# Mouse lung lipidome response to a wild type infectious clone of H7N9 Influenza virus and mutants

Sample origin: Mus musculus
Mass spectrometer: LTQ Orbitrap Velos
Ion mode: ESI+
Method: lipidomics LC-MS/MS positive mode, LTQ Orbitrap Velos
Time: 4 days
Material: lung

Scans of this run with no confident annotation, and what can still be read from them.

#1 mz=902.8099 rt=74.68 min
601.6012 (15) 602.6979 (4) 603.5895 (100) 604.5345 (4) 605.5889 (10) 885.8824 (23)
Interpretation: Ion formula probably C57H108NO6+.

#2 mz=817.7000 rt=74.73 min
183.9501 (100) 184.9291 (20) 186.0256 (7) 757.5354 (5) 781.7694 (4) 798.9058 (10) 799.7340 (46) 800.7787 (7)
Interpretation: Ion formula probably C47H96N2O6P+. The selected precursor is its M+2 isotope peak.

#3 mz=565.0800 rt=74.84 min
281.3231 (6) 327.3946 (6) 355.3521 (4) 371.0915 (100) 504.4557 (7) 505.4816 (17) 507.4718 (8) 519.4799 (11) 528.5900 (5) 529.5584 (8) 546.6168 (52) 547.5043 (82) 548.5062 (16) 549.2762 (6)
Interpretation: Ion formula probably C16H27N2O16P2+. A better scan would help confirm this.

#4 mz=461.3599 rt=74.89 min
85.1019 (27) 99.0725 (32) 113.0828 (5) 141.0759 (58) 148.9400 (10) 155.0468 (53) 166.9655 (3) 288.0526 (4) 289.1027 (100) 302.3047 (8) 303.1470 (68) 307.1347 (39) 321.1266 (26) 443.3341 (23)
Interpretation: Composition C29H49O4+; not identified further. A better scan would help confirm this. Some main peaks are unassigned, so the spectrum may be mixed.

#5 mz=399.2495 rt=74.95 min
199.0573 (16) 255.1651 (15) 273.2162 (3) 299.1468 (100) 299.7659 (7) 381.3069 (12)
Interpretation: Composition C18H40O7P+; not identified further. A better scan would help confirm this. Some main peaks are unassigned, so the spectrum may be mixed.

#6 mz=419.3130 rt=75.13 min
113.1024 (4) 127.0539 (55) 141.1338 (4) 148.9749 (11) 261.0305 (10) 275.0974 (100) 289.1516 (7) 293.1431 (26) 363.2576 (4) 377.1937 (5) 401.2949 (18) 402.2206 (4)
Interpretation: Composition C26H43O4+; not identified further. A better scan would help confirm this. Some main peaks are unassigned, so the spectrum may be mixed.

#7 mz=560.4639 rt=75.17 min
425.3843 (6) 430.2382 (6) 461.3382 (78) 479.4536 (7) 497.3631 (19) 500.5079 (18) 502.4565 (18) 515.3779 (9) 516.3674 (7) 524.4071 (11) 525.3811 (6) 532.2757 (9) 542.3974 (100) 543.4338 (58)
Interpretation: Composition C35H62NO4+; not identified further. A better scan would help confirm this. Some main peaks are unassigned, so the spectrum may be mixed.

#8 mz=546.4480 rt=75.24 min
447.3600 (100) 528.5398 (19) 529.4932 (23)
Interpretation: Ranked ion formulas (unconfirmed): C34H60NO4+ 0.17.

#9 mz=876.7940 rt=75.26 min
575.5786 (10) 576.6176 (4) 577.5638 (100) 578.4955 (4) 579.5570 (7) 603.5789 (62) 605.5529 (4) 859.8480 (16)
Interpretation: Composition C55H106NO6+; not identified further. A better scan would help confirm this.

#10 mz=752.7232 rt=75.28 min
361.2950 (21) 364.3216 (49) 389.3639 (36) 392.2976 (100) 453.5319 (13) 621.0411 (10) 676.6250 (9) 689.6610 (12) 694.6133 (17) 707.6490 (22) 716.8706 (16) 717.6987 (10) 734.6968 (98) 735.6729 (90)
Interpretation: Ion formula probably C51H94NO2+. A better scan would help confirm this.

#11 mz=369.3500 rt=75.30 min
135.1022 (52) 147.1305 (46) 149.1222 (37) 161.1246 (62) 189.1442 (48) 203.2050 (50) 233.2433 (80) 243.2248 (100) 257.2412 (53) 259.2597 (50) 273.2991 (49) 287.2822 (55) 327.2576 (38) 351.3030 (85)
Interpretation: Ion formula probably C27H45+. A better scan would help confirm this. Some main peaks are unassigned, so the spectrum may be mixed.

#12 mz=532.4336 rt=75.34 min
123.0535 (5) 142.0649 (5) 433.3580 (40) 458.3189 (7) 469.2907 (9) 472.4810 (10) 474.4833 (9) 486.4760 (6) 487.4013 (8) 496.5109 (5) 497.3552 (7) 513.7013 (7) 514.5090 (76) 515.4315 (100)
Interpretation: Ion formula probably C33H58NO4+.

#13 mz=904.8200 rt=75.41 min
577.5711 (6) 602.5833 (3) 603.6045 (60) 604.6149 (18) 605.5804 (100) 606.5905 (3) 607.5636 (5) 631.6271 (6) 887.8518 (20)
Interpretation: Ion formula probably C57H108NO6+. The selected precursor is its M+2 isotope peak.

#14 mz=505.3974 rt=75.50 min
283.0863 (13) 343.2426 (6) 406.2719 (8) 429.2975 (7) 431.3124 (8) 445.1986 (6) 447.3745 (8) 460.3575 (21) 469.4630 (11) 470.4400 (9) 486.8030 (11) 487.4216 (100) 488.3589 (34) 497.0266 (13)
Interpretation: Ion formula probably C30H53N2O4+. A better scan would help confirm this. Some main peaks are unassigned, so the spectrum may be mixed.

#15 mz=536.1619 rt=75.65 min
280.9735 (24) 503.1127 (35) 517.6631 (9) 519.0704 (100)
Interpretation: Likely siloxane background ion. A better scan would help confirm this.

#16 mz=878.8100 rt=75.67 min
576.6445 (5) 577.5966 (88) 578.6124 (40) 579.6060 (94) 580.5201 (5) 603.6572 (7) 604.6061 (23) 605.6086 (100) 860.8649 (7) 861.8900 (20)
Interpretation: Composition C55H108NO6+; not identified further. A better scan would help confirm this.
Peaks:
  m/z 579.6060 C39H79O2+
  m/z 576.6445 C40H82N+

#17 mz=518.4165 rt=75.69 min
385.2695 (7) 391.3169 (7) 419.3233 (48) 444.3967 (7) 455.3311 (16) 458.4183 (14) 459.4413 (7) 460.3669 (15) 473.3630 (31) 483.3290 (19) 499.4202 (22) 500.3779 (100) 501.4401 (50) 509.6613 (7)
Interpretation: Ion formula probably C32H56NO4+. Some main peaks are unassigned, so the spectrum may be mixed.

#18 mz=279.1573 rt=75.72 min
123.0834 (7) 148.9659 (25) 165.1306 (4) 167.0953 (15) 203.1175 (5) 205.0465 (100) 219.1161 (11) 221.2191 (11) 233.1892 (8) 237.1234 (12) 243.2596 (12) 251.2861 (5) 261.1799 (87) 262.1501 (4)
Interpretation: Composition C16H23O4+; not identified further. A better scan would help confirm this. Some main peaks are unassigned, so the spectrum may be mixed.

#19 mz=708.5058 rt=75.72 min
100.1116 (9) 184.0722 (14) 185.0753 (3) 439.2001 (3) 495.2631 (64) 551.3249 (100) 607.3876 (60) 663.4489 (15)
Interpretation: Mass differences fit C2H7N to 663.4489. Fragments with one fitting formula: 100.1116 C6H14N+.

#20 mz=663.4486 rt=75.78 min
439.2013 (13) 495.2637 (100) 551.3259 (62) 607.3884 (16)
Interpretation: Likely Tris(2,4-di-tert-butylphenyl)phosphate, CC(C)(C)c1ccc(OP(=O)(Oc2ccc(C(C)(C)C)cc2C(C)(C)C)Oc2ccc(C(C)(C)C)cc2C(C)(C)C)c(C(C)(C)C)c1 (C42H63O4P, [M+H]+).
Peaks:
  m/z 607.3884 C38H56O4P+ (loss of C4H8)
  m/z 551.3259 C34H48O4P+
  m/z 495.2637 C30H40O4P+
  m/z 439.2013 C26H32O4P+
Candidates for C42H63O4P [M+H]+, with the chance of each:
  Tris(2,4-di-tert-butylphenyl)phosphate, CC(C)(C)c1ccc(OP(=O)(Oc2ccc(C(C)(C)C)cc2C(C)(C)C)Oc2ccc(C(C)(C)C)cc2C(C)(C)C)c(C(C)(C)C)c1, p=0.80
  tris(3,5-ditert-butylphenyl) phosphate, CC(C)(C)c1cc(OP(=O)(Oc2cc(C(C)(C)C)cc(C(C)(C)C)c2)Oc2cc(C(C)(C)C)cc(C(C)(C)C)c2)cc(C(C)(C)C)c1, p=0.04
  something else, p=0.16

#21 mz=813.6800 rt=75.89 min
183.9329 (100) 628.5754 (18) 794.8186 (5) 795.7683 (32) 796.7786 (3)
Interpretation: Ion formula probably C47H94N2O6P+. A better scan would help confirm this. Some main peaks are unassigned, so the spectrum may be mixed.

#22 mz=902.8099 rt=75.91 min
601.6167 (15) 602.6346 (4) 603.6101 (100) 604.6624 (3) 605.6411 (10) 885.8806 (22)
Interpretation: Ion formula probably C57H108NO6+.

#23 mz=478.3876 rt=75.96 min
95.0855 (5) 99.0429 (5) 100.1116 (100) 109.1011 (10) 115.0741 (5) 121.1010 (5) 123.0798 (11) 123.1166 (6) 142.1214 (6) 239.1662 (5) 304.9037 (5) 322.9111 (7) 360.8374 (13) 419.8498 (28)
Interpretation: Ranked ion formulas (unconfirmed): C29H52NO4+ 0.51. Assuming C29H52NO4+: fragments: 142.1214 C8H16NO+, 123.1166 C9H15+, 123.0798 C8H11O+, 121.1010 C9H13+, 115.0741 C6H11O2+, 109.1011 C8H13+, 100.1116 C6H14N+, 99.0429 C5H7O2+, 95.0855 C7H11+.

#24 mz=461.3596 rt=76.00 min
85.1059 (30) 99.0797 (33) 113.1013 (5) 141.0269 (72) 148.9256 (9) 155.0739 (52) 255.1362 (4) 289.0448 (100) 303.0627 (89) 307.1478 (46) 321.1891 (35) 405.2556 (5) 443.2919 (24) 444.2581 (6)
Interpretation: Ion formula probably C29H49O4+. Some main peaks are unassigned, so the spectrum may be mixed.

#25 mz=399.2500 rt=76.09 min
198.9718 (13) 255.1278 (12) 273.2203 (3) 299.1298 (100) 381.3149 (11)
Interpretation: Composition C18H40O7P+; not identified further. A better scan would help confirm this. Some main peaks are unassigned, so the spectrum may be mixed.

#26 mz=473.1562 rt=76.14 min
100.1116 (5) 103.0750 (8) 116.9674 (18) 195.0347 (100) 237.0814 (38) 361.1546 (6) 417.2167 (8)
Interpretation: Fragments with one fitting formula: 103.0750 C5H11O2+, 100.1116 C6H14N+.

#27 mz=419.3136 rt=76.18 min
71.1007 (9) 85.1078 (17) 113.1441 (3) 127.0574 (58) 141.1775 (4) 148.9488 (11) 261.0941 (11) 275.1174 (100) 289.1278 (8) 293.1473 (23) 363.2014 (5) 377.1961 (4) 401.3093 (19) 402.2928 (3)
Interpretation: Composition C26H43O4+; not identified further. A better scan would help confirm this. Some main peaks are unassigned, so the spectrum may be mixed.

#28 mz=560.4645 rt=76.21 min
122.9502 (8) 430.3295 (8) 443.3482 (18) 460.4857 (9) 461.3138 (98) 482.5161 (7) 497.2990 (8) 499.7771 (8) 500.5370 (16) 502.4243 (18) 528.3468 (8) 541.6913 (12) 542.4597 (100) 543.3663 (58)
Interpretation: Ion formula probably C35H62NO4+. A better scan would help confirm this.

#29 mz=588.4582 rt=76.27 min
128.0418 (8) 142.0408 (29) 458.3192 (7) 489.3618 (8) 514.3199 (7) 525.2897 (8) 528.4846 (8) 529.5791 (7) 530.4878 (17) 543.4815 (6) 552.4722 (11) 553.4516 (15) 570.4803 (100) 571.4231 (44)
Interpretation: Ion formula probably C36H62NO5+. A better scan would help confirm this.
